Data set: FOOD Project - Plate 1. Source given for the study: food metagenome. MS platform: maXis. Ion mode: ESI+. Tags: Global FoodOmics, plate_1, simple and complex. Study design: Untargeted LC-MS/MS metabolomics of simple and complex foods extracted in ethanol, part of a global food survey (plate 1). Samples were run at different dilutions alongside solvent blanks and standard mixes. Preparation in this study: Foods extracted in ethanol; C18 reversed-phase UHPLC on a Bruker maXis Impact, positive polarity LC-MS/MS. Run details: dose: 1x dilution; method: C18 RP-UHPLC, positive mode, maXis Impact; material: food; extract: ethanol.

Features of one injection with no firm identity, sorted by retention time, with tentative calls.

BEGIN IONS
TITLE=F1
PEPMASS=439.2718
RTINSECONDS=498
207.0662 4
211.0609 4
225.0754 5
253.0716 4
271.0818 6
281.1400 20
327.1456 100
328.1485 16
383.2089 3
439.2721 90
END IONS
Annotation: Ranked ion formulas (unconfirmed): C24H39O7+, score 0.27; C25H35N4O3+, score 0.13.

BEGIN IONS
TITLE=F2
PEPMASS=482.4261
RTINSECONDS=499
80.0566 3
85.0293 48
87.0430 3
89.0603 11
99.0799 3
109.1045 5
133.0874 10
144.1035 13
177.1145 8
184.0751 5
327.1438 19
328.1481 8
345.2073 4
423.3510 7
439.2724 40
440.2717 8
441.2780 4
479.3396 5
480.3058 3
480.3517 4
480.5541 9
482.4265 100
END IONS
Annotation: Mass differences fit C3H9N to 423.3510. Low-mass fragments fit 144.1035 C7H14NO2+, 89.0603 C4H9O2+, 87.0430 C4H7O2+, 85.0293 C4H5O2+.

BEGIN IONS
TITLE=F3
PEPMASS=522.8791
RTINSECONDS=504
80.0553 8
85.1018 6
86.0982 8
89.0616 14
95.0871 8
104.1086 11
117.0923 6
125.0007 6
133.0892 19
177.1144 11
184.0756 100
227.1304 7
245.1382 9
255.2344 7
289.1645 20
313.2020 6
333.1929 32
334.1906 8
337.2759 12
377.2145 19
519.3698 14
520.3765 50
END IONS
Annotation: Low-mass fragments fit 117.0923 C6H13O2+, 104.1086 C5H14NO+, 95.0871 C7H11+, 85.1018 C6H13+.

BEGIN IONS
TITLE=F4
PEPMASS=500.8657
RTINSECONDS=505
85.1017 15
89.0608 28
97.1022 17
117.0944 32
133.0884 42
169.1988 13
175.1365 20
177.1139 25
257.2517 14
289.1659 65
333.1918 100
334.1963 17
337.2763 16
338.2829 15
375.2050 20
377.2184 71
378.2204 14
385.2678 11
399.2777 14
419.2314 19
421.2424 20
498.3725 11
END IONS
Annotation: Low-mass fragments fit 97.1022 C7H13+, 89.0608 C4H9O2+, 85.1017 C6H13+.

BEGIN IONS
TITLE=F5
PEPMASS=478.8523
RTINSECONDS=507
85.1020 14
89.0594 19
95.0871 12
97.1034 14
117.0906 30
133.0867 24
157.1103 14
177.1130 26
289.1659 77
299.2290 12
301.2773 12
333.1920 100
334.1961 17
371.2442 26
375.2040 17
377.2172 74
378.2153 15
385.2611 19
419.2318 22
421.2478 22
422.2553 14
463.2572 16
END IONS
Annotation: Low-mass fragments fit 95.0871 C7H11+, 89.0594 C4H9O2+, 85.1020 C6H13+.

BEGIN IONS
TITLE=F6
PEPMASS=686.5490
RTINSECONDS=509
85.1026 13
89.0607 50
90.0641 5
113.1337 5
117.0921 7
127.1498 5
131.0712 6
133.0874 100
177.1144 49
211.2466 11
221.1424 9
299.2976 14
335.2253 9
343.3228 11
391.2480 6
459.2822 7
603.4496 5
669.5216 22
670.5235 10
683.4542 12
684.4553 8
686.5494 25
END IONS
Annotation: Tentative composition C35H76NO11+. (p = 0.83).
Fragment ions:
85.1026 = C6H13+
89.0607 = C4H9O2+
113.1337 = C8H17+
117.0921 = C6H13O2+
131.0712 = C6H11O3+
133.0874 = C6H13O3+
299.2976 = C19H39O2+
343.3228 = C21H43O3+
459.2822 = C20H43O11+
669.5216 = C35H73O11+ loss of NH3
686.5494 = precursor

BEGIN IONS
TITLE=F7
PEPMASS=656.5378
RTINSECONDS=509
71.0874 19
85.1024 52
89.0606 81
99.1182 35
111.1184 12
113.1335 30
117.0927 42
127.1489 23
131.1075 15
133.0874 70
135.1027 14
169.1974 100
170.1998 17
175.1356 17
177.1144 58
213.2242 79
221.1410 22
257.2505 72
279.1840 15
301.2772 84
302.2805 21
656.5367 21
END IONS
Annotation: The ion is C34H74NO10+. (p = 0.98).
Fragment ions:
85.1024 = C6H13+
99.1182 = C7H15+
111.1184 = C8H15+
113.1335 = C8H17+
127.1489 = C9H19+
131.1075 = C7H15O2+
135.1027 = C6H15O3+
656.5367 = precursor

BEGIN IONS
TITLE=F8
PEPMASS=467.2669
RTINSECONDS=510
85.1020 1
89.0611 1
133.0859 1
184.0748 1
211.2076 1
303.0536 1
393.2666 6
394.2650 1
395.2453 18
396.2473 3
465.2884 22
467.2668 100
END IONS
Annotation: Mass differences fit C2H2O3 to 393.2666. Low-mass fragments fit 89.0611 C4H9O2+.

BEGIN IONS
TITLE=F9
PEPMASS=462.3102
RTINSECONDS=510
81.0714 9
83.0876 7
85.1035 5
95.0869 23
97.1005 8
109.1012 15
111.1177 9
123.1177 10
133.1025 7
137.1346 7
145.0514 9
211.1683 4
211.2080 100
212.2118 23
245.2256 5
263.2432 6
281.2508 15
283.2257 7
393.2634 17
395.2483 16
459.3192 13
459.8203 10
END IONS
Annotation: Low-mass fragments fit 133.1025 C10H13+, 123.1177 C9H15+, 111.1177 C8H15+, 109.1012 C8H13+, 97.1005 C7H13+, 95.0869 C7H11+, 81.0714 C6H9+.

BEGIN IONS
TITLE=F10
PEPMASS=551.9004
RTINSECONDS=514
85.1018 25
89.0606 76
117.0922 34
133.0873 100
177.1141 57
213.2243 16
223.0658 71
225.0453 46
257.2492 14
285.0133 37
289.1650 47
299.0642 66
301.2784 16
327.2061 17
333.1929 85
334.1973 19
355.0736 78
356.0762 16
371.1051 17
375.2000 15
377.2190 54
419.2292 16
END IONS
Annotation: Low-mass fragments fit 117.0922 C6H13O2+, 89.0606 C4H9O2+, 85.1018 C6H13+.

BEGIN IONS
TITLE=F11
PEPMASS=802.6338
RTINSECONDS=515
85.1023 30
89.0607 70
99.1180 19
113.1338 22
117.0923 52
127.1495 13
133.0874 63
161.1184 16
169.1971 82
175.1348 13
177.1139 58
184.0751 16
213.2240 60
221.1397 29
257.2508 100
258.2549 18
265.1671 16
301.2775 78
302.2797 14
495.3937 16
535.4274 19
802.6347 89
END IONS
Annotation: Low-mass fragments fit 127.1495 C9H19+, 117.0923 C6H13O2+, 113.1338 C8H17+, 99.1180 C7H15+, 89.0607 C4H9O2+, 85.1023 C6H13+.

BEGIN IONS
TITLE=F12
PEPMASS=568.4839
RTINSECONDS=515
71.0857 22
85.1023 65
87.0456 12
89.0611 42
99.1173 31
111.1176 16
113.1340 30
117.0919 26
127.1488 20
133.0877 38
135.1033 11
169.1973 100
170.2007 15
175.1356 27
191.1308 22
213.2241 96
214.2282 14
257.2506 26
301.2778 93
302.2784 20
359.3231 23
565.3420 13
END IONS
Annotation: The ion is C30H66NO8+. Class: Organooxygen compounds. (p = 0.99).
Fragment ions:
71.0857 = C5H11+
85.1023 = C6H13+
87.0456 = C4H7O2+
99.1173 = C7H15+
111.1176 = C8H15+
113.1340 = C8H17+
117.0919 = C6H13O2+
127.1488 = C9H19+

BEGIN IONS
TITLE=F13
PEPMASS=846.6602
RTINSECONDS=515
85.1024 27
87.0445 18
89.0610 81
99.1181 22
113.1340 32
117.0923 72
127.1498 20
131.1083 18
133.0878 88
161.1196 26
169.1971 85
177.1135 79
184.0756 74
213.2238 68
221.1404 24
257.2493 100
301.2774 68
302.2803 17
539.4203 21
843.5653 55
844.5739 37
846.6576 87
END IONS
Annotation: Low-mass fragments fit 127.1498 C9H19+, 117.0923 C6H13O2+, 113.1340 C8H17+, 99.1181 C7H15+, 89.0610 C4H9O2+, 87.0445 C4H7O2+, 85.1024 C6H13+.

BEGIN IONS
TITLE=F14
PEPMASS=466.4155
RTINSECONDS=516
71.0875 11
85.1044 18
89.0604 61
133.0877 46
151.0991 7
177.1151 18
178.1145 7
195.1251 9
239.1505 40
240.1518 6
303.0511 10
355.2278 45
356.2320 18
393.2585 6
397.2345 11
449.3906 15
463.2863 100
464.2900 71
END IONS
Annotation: Mass differences fit NH3 to 449.3906. Low-mass fragments fit 89.0604 C4H9O2+.

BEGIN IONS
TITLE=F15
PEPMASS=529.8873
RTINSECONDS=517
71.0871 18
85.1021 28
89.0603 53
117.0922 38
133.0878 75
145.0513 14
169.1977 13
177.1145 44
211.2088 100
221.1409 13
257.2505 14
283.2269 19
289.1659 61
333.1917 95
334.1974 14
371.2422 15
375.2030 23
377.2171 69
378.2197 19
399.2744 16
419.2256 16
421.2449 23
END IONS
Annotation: Low-mass fragments fit 117.0922 C6H13O2+, 89.0603 C4H9O2+, 85.1021 C6H13+.

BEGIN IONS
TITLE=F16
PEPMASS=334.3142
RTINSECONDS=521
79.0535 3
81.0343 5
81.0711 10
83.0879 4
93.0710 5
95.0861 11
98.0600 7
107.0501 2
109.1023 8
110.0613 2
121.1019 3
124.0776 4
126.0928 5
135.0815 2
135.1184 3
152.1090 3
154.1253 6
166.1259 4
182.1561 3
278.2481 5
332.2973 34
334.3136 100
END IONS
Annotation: The ion is C22H40NO+.

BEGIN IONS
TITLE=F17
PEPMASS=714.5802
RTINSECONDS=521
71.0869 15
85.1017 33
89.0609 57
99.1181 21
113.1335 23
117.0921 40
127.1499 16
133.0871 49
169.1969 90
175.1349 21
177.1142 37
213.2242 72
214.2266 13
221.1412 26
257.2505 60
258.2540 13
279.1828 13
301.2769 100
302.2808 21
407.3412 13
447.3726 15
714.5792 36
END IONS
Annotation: Low-mass fragments fit 117.0921 C6H13O2+, 113.1335 C8H17+, 99.1181 C7H15+, 89.0609 C4H9O2+, 85.1017 C6H13+, 71.0869 C5H11+.

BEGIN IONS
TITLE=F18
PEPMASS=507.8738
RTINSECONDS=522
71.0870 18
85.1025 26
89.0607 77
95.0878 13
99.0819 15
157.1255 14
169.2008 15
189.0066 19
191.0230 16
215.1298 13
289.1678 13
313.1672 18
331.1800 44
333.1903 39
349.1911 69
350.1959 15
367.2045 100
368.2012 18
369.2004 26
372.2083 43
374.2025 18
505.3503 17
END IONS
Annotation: Low-mass fragments fit 99.0819 C6H11O+, 89.0607 C4H9O2+, 85.1025 C6H13+, 71.0870 C5H11+.

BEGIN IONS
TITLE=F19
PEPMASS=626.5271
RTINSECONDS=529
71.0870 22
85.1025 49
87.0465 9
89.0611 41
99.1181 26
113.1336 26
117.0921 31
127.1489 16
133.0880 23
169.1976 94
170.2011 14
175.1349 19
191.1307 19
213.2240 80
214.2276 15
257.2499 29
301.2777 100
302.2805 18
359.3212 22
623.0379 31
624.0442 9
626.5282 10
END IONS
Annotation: Low-mass fragments fit 127.1489 C9H19+, 117.0921 C6H13O2+, 113.1336 C8H17+, 99.1181 C7H15+, 89.0611 C4H9O2+, 85.1025 C6H13+, 71.0870 C5H11+.

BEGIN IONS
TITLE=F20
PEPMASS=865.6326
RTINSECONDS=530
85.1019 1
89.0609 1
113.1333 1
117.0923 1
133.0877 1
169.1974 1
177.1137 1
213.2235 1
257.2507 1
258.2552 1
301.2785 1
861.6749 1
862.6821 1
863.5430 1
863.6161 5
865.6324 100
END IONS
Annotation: Low-mass fragments fit 117.0923 C6H13O2+, 113.1333 C8H17+, 89.0609 C4H9O2+, 85.1019 C6H13+.

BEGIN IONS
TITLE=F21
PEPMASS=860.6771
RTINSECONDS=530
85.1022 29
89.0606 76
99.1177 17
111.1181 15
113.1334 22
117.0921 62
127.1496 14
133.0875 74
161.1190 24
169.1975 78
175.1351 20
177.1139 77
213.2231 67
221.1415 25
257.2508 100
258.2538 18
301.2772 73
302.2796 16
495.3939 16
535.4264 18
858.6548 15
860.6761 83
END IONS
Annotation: Tentative composition C44H94NO14+. Class: Organooxygen compounds. (p = 0.89).
Fragment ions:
85.1022 = C6H13+
89.0606 = C4H9O2+
99.1177 = C7H15+
111.1181 = C8H15+
113.1334 = C8H17+
117.0921 = C6H13O2+
127.1496 = C9H19+
133.0875 = C6H13O3+
177.1139 = C8H17O4+
213.2231 = C14H29O+
495.3939 = C26H55O8+
860.6761 = precursor

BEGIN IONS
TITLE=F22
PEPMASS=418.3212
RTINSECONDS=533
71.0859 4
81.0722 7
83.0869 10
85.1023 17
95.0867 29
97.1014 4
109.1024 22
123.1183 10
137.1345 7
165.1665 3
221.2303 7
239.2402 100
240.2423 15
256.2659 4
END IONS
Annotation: Low-mass fragments fit 123.1183 C9H15+, 109.1024 C8H13+, 95.0867 C7H11+, 85.1023 C6H13+, 83.0869 C6H11+.
